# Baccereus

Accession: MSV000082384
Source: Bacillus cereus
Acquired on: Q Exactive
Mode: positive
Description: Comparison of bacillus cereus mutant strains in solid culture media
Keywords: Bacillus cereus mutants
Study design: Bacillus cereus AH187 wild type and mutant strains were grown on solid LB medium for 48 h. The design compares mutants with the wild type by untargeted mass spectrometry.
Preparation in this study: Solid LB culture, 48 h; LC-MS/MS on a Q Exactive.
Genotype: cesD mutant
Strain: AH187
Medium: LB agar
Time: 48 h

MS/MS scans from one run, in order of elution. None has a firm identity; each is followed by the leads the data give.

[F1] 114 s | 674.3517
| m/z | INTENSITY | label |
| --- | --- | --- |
| 130.0500 | 64 | C5H8NO3+ |
| 147.0765 | 282 | C5H11N2O3+ |
| 227.1030 | 68 | C10H15N2O4+ |
| 233.1288 | 146 | C13H17N2O2+ |
| 244.1294 | 999 | C10H18N3O4+ |
| 261.1234 | 59 | C14H17N2O3+ |
| 504.2459 | 142 | C24H34N5O7+ (loss of C8H14N2O2) |
Annotation: [M+H]+ of C32H47N7O9; a weak lead is CC(N)C(=O)NC(C(=O)N1CCCC1C(=O)NC(Cc1ccc(O)cc1)C(=O)N1CCCC1C(=O)NC(CCC(N)=O)C(=O)O)C(C)C or something close to it. Estimated probability 0.52.
Chance of each structure for C32H47N7O9 [M+H]+: CC(N)C(=O)NC(C(=O)N1CCCC1C(=O)NC(Cc1ccc(O)cc1)C(=O)N1CCCC1C(=O)NC(CCC(N)=O)C(=O)O)C(C)C 52% | other 48%

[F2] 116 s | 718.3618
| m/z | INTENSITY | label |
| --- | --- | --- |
| 86.0966 | 422 | C5H12N+ |
| 116.0706 | 324 | C5H10NO2+ |
| 120.0808 | 147 | C8H10N+ |
| 171.1129 | 332 | C8H15N2O2+ |
| 181.0973 | 999 | C9H13N2O2+ |
| 187.1441 | 131 | C9H19N2O2+ |
| 189.0872 | 69 | C7H13N2O4+ |
| 197.1283 | 97 | C10H17N2O2+ |
| 199.1077 | 516 | C9H15N2O3+ |
| 201.0869 | 194 | C8H13N2O4+ |
| 215.1394 | 194 | C10H19N2O3+ |
| 243.1340 | 178 | C11H19N2O4+ |
| 263.1393 | 175 | C14H19N2O3+ |
| 264.1423 | 119 | C7H18N7O4+ |
| 294.1810 | 270 | C15H24N3O3+ |
| 312.1916 | 116 | C15H26N3O4+ |
| 351.1664 | 67 | C16H23N4O5+ |
| 369.1772 | 182 | C16H25N4O6+ |
| 441.2345 | 166 |  |
| 464.2503 | 95 |  |
| 482.2613 | 216 |  |
| 530.2824 | 429 |  |
Annotation: Ion C30H52N7O13+, likely [M+H]+ of C30H51N7O13; structure open. Estimated probability 0.81.

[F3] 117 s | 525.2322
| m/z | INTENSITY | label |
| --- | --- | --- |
| 86.0966 | 185 | C5H12N+ |
| 110.0714 | 999 | C5H8N3+ |
| 116.0707 | 308 | C5H10NO2+ |
| 120.0808 | 208 | C8H10N+ |
| 130.0499 | 41 | C5H8NO3+ |
| 147.0765 | 196 | C5H11N2O3+ |
| 209.1035 | 80 | C9H13N4O2+ |
| 227.1156 | 204 | C11H17NO4+• |
| 244.1294 | 597 | C10H18N3O4+ |
| 263.1391 | 292 | C14H19N2O3+ |
| 436.1828 | 105 | C19H26N5O7+ (loss of C3H7NO2) |
| 525.2304 | 231 | C22H33N6O9+ precursor |
Annotation: Best ion formula, uncertain: C22H33N6O9+. This scan alone may not settle the call. Estimated probability 0.76.
